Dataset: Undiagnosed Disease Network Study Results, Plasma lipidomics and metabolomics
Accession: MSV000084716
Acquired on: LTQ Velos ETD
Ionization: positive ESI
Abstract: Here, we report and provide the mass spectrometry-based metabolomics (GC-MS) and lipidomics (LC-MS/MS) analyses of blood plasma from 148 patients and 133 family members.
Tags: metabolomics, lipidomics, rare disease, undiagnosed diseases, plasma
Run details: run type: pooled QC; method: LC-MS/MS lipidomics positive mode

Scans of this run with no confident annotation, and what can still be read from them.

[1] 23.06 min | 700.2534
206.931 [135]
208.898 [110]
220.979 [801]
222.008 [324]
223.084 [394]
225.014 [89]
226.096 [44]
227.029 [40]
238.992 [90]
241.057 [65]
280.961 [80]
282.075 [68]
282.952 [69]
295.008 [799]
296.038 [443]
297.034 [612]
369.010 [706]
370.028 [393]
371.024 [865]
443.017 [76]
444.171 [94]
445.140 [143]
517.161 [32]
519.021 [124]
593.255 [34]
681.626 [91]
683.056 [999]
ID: Reads as siloxane background ion. A better scan would help confirm this.

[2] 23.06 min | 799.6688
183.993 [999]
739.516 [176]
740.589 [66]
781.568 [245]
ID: Probably SM 41:2;O2, C46H91N2O6P, as [M+H]+. A better scan would help confirm this.
Peaks:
  183.993 = C7H5O4P+•

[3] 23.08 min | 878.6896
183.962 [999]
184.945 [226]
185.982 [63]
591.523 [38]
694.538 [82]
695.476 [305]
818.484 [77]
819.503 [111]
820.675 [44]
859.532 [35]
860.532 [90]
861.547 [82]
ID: Tentative composition C52H95NO7P+. The selected precursor is its M+2 isotope peak.

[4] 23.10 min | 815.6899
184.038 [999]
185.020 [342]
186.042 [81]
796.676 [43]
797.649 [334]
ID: Tentatively the lipid SM 42:2;O2 (C47H93N2O6P, [M+H]+). The selected precursor is its M+2 isotope peak.

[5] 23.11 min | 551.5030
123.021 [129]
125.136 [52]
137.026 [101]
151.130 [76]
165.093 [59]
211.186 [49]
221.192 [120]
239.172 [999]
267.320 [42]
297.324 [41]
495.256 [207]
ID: Ion formula C35H67O4+; adduct and structure open. A better scan would help confirm this. Some main peaks are unassigned, so the spectrum may be mixed.

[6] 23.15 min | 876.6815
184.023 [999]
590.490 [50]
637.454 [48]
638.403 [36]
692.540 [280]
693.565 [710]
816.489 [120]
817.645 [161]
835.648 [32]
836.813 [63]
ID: Tentative composition C52H95NO7P+. A better scan would help confirm this.

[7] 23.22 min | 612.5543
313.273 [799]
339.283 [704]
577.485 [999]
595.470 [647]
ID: Ion formula C37H74NO5+; adduct and structure open. Some main peaks are unassigned, so the spectrum may be mixed.

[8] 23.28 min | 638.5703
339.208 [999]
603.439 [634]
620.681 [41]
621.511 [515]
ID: Ion formula C39H76NO5+; adduct and structure open. A better scan would help confirm this. Some main peaks are unassigned, so the spectrum may be mixed.

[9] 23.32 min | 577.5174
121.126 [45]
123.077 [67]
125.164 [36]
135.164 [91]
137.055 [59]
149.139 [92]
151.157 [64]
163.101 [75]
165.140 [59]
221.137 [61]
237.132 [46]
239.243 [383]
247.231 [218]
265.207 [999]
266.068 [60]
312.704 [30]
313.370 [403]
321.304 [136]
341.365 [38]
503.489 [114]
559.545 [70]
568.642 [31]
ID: Tentative composition C37H69O4+. A better scan would help confirm this. Some main peaks are unassigned, so the spectrum may be mixed.

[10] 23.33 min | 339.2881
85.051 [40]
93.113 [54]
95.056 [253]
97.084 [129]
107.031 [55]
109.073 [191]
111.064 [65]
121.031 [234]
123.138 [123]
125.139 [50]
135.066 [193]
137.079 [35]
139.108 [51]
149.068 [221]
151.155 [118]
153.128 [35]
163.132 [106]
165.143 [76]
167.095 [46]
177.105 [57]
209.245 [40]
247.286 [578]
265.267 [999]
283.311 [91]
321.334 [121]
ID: Tentative composition C21H39O3+. A better scan would help confirm this. Some main peaks are unassigned, so the spectrum may be mixed.

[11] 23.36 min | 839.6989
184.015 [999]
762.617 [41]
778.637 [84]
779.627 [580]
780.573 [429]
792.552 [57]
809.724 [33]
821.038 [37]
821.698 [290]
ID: Ion formula C49H96N2O6P+; adduct and structure open. A better scan would help confirm this.

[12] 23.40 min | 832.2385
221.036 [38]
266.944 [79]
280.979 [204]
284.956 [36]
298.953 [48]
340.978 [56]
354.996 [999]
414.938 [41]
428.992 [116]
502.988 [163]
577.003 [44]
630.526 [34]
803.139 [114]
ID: Reads as siloxane background ion. A better scan would help confirm this.

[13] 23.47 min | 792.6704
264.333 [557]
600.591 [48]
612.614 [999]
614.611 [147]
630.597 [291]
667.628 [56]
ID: Tentative composition C48H90NO7+.

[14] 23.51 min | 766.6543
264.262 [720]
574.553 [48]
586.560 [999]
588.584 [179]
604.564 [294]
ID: Tentative composition C46H88NO7+. A better scan would help confirm this.

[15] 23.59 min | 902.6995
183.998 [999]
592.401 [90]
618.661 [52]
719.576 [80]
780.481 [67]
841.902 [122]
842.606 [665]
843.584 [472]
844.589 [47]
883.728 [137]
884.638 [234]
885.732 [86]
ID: Tentative composition C54H97NO7P+. A better scan would help confirm this. Some main peaks are unassigned, so the spectrum may be mixed.

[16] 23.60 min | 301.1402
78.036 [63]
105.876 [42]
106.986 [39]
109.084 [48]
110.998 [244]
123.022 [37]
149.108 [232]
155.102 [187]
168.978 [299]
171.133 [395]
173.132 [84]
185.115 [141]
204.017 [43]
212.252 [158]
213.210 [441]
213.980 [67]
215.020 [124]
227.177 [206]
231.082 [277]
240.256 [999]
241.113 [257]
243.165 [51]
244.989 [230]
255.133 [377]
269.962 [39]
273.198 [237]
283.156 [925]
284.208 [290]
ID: Ion formula C16H22NaO4+; adduct and structure open. This ion alone may not settle the call. Some main peaks are unassigned, so the spectrum may be mixed.
